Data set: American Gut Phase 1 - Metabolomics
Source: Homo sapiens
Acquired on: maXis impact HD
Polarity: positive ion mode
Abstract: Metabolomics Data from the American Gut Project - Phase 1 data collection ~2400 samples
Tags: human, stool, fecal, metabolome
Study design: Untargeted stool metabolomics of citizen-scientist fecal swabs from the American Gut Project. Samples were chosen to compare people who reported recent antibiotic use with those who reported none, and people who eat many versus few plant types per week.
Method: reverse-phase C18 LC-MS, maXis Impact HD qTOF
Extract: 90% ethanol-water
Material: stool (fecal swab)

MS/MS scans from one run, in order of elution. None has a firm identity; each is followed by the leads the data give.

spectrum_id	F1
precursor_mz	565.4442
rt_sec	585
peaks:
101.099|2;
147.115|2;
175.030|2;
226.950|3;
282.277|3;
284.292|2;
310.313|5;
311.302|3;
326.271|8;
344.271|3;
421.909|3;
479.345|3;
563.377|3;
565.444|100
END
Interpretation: Ion formula probably C32H62NaO6+. This ion alone may not settle the call.

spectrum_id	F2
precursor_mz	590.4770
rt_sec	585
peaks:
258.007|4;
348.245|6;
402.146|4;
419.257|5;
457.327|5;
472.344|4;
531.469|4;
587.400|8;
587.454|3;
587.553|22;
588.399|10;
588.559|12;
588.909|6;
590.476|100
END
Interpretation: Ion formula probably C34H65NNaO5+. This ion alone may not settle the call.

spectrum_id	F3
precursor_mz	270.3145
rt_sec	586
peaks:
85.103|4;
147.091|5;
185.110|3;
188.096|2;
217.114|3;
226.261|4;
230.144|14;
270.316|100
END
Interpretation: Ion formula probably C18H40N+. A better scan would help confirm this.

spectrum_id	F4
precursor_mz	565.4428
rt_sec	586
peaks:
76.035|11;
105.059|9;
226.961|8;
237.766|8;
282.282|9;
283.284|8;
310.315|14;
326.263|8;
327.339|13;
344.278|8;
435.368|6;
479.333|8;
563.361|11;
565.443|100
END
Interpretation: Ion formula probably C32H62NaO6+. This ion alone may not settle the call.

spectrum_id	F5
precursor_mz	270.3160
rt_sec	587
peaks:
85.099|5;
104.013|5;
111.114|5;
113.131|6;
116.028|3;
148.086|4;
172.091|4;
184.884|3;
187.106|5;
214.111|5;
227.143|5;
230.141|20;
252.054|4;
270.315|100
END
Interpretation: Ion formula probably C18H40N+.

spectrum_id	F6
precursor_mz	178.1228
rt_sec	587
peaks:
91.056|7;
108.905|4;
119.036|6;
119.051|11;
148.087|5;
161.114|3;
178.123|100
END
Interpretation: Ion formula probably C11H16NO+.

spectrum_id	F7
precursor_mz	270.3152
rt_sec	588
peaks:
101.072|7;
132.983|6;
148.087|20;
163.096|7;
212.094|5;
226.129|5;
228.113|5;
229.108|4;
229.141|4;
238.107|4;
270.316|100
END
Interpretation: Ion formula probably C18H40N+.

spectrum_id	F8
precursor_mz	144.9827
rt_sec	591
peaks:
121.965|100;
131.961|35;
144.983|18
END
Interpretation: Likely inorganic or metal-containing ion.
